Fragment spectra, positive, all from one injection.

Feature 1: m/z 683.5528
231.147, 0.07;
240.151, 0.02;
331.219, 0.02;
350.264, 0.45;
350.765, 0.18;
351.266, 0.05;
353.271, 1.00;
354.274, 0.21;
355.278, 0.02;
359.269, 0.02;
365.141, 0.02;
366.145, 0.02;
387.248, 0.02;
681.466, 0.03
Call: Ion formula probably C38H76NaO8+. A better scan would help confirm this. (p = 0.86). Observed at 8.0 min.

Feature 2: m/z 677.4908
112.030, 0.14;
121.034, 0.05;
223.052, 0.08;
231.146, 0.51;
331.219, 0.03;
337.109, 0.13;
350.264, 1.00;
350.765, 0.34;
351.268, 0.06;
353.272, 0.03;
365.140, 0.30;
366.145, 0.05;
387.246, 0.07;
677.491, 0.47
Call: Ion formula probably C34H70NaO11+. This ion alone may not settle the call. Observed at 7.9 min.

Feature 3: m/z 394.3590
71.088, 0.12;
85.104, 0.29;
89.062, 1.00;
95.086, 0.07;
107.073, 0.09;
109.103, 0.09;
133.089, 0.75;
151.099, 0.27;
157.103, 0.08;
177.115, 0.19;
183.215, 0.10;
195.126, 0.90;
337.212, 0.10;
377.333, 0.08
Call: C21H48NO5+; most likely C21H44O5 as [M+NH4]+. No structure assigned. Observed at 7.6 min.

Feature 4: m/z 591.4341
81.072, 0.01;
157.102, 0.01;
393.358, 0.01;
411.368, 1.00 <C29H47O+ loss of C6H12O6>;
412.371, 0.31;
413.373, 0.04;
429.377, 0.04;
430.382, 0.01;
589.436, 0.13;
591.438, 0.01
Call: Ion formula probably C35H59O7+. A better scan would help confirm this. (p = 0.67). Observed at 8.0 min.
Ranked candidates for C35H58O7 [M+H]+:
  CCC(CCC(C)C1CCC2C3C(=O)C=C4CC(OC5OC(CO)C(O)C(O)C5O)CCC4(C)C3CCC12C)C(C)C 18%
  not listed 82%

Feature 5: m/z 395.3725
81.073, 0.24;
95.087, 0.24 <C7H11+>;
105.072, 0.25;
123.119, 0.17 <C9H15+>;
131.087, 0.26 <C10H11+>;
133.103, 0.44 <C10H13+>;
145.103, 1.00 <C11H13+>;
147.119, 0.53 <C11H15+>;
157.103, 0.28 <C12H13+>;
159.120, 0.99;
161.135, 0.19 <C12H17+>;
173.135, 0.37 <C13H17+>;
185.134, 0.17 <C14H17+>;
395.373, 0.77 <precursor>
Call: Ion formula probably C29H47+. Class: Steroids and steroid derivatives. A better scan would help confirm this. (p = 0.90). Observed at 7.8 min.

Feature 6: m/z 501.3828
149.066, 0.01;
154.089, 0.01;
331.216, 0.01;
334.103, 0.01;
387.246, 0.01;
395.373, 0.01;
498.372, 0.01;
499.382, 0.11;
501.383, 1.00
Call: Ion formula probably C26H54NaO7+. This ion alone may not settle the call. Observed at 7.9 min.

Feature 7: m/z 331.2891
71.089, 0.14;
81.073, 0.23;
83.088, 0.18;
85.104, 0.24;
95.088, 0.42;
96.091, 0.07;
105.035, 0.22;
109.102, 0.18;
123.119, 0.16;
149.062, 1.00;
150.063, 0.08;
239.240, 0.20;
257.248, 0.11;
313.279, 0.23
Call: Ion formula C19H39O4+; adduct and structure open. A better scan would help confirm this. Some main peaks are unassigned, so the spectrum may be mixed. Observed at 7.8 min.

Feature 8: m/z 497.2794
85.104, 0.01;
89.063, 0.01;
293.138, 0.02 <C14H22NaO5+>;
303.189, 0.01;
367.142, 0.02 <C16H24NaO8+ loss of C8H18O>;
367.211, 0.02;
395.210, 0.04;
423.205, 0.02 <C20H32NaO8+ loss of C4H10O>;
441.216, 0.18 <C20H34NaO9+ loss of C4H8>;
441.327, 0.01;
442.221, 0.03;
495.266, 0.01;
495.345, 0.01;
497.279, 1.00 <precursor>
Call: Ion formula probably C24H42NaO9+. A better scan would help confirm this. (p = 0.69). Observed at 7.7 min.

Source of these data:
Source: Homo sapiens
MS platform: maXis
Preparation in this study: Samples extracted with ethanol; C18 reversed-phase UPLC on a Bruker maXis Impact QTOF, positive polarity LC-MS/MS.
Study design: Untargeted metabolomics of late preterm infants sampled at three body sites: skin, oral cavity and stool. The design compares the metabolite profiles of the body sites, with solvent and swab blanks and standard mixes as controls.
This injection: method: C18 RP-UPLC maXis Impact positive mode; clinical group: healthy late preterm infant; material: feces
